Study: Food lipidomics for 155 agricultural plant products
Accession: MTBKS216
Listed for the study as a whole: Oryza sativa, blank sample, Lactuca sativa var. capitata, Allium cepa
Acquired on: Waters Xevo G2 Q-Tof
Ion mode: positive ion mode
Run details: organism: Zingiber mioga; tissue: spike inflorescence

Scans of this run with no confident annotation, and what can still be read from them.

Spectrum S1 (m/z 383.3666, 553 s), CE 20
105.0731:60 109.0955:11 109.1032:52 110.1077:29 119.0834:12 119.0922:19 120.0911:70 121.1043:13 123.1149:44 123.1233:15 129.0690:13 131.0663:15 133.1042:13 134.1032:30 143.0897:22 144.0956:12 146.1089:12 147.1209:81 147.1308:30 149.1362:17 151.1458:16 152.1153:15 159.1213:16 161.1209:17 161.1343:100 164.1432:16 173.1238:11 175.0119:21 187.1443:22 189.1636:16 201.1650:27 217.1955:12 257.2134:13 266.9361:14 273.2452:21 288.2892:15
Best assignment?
Best ion formula, uncertain: C28H47+. Much of the strong signal is not assigned to this ion.

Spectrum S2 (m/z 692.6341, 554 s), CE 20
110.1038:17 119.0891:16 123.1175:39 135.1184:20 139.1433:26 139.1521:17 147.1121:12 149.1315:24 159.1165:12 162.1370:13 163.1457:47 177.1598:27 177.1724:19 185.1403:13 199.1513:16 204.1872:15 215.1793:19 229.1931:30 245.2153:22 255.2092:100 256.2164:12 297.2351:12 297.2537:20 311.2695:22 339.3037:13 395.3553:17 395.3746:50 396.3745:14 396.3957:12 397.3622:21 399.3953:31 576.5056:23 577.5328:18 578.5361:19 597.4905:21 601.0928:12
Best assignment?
Best ion formula, uncertain: C47H82NO2+. A better scan would help confirm this.

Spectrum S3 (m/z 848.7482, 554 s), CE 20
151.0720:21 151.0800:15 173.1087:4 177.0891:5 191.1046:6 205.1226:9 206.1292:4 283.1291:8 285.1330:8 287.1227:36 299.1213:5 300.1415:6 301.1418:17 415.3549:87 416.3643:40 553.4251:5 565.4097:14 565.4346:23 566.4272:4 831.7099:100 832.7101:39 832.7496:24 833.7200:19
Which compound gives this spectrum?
Best ion formula, uncertain: C56H98NO4+. A better scan would help confirm this.

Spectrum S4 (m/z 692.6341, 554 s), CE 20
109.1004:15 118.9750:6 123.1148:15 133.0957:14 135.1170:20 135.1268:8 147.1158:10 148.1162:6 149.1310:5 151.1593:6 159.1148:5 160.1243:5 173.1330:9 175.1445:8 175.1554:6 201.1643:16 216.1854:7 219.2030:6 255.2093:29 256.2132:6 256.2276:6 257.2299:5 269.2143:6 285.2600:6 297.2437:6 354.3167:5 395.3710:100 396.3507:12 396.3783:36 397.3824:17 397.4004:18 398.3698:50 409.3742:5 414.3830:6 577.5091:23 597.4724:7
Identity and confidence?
Ion formula C47H82NO2+; adduct and structure open. A better scan would help confirm this.

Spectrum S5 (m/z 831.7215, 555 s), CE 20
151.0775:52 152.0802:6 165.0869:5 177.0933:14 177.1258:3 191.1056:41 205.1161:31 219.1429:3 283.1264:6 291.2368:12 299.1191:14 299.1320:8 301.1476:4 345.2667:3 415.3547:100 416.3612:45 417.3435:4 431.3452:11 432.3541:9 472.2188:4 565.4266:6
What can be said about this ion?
Best ion formula, uncertain: C56H95O4+. Another ion of the same compound would help confirm this.

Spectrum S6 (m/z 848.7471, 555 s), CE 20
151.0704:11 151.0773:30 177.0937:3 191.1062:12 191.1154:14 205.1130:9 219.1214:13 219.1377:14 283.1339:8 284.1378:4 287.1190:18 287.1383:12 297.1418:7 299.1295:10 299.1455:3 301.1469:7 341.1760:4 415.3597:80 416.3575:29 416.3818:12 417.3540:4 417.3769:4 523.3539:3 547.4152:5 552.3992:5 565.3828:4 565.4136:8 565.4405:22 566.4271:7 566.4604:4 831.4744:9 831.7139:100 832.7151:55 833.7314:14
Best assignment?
Best ion formula, uncertain: C56H98NO4+. A better scan would help confirm this.

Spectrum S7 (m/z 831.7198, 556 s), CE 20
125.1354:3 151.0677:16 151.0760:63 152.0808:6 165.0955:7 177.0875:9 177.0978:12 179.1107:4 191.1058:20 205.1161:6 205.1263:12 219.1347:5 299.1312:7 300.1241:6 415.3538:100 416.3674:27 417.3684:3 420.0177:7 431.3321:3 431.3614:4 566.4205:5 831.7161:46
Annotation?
Best ion formula, uncertain: C56H95O4+. Another ion of the same compound would help confirm this.

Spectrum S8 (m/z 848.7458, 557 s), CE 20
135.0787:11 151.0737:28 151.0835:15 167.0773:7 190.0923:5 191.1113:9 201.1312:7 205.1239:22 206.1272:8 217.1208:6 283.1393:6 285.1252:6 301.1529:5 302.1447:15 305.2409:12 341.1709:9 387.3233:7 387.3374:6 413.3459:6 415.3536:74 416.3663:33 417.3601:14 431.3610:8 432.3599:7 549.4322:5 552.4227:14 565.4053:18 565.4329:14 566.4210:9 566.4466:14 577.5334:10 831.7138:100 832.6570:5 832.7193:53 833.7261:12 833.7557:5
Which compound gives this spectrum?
Best ion formula, uncertain: C56H98NO4+. A better scan would help confirm this.

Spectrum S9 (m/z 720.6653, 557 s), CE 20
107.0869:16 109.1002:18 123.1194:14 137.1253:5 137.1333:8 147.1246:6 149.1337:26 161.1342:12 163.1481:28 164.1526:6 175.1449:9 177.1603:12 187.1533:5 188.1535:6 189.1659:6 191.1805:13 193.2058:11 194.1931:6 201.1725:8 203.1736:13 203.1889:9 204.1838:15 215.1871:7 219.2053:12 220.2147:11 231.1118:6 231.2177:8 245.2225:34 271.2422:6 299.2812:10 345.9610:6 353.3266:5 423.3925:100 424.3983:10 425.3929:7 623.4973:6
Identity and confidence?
Ion formula C49H86NO2+; adduct and structure open. A better scan would help confirm this. Much of the strong signal is not assigned to this ion.

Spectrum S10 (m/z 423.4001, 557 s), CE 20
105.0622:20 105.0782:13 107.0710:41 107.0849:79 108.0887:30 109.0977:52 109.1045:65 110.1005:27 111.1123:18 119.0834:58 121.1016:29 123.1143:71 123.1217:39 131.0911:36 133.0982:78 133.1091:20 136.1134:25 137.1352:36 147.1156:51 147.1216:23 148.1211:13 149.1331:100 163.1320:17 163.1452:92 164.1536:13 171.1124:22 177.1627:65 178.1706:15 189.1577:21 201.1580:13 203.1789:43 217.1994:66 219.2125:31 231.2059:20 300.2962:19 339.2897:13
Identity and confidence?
By mass alone: 163.1320 C8H19O3+, 149.1331 C11H17+, 121.1016 C9H13+, 107.0849 C8H11+, 107.0710 C4H11O3+.

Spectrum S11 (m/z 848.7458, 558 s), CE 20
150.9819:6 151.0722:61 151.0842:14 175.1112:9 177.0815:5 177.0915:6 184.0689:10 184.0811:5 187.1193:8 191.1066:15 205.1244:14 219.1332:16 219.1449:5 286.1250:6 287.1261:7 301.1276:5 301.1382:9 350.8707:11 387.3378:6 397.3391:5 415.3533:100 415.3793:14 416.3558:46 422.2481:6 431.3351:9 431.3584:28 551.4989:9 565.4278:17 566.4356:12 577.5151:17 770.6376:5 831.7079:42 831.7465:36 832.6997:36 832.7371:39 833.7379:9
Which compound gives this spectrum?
Best ion formula, uncertain: C56H98NO4+. A better scan would help confirm this.

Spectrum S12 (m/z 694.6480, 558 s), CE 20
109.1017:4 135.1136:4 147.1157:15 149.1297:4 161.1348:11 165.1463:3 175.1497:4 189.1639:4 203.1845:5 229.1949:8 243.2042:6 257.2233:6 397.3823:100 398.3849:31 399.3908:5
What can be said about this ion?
C47H84NO2+; most likely C47H80O2 as [M+NH4]+. No structure assigned. Likely class: Steroids and steroid derivatives. A better scan would help confirm this.
Candidates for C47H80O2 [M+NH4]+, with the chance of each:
- SE 29:1/18:2, CCCCCC=CCC=CCCCCCCCC(=O)OC1CCC2(C)C(=CCC3C2CCC2(C)C(C(C)CCC(CC)C(C)C)CCC32)C1, p=0.30
- CCCCCC=CCC=CCCCCCCCC(=O)OC1CCC2(C)C3CCC4(C)C(CCC4C(C)CCC(C)C(C)C)C3=CCC2C1C (in silico), p=0.03
- other, p=0.67
Fragment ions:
- 109.1017: C8H13+
- 229.1949: C17H25+
- 397.3823: C29H49+

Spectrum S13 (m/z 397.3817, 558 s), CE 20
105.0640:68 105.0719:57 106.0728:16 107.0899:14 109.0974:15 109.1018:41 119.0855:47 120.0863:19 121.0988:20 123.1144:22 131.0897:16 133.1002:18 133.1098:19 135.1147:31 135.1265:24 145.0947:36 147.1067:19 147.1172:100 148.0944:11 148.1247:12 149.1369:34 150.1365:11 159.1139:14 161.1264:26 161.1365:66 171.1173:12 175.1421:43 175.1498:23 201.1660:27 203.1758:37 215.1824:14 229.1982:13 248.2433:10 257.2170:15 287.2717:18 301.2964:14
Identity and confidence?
Best ion formula, uncertain: C29H49+. Much of the strong signal is not assigned to this ion.

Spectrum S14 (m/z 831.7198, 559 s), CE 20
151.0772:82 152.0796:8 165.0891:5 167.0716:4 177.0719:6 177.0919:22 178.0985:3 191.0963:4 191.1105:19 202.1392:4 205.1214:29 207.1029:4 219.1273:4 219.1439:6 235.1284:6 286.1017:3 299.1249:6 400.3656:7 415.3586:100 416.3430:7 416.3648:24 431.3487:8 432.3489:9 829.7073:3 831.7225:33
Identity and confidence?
Best ion formula, uncertain: C56H95O4+. Another ion of the same compound would help confirm this.
Fragment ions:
- 177.0919: C11H13O2+
- 205.1214: C13H17O2+
- 415.3586: C28H47O2+
- 831.7225: C56H95O4+ (precursor)

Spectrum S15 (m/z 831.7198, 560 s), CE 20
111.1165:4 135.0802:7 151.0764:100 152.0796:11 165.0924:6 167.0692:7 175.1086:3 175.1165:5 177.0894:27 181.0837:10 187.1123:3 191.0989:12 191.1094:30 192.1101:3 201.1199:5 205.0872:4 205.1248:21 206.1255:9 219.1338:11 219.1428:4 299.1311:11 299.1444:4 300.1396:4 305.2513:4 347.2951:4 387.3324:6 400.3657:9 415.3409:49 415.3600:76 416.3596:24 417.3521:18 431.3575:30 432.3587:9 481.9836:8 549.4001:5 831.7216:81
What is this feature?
Best ion formula, uncertain: C56H95O4+. Another ion of the same compound would help confirm this.
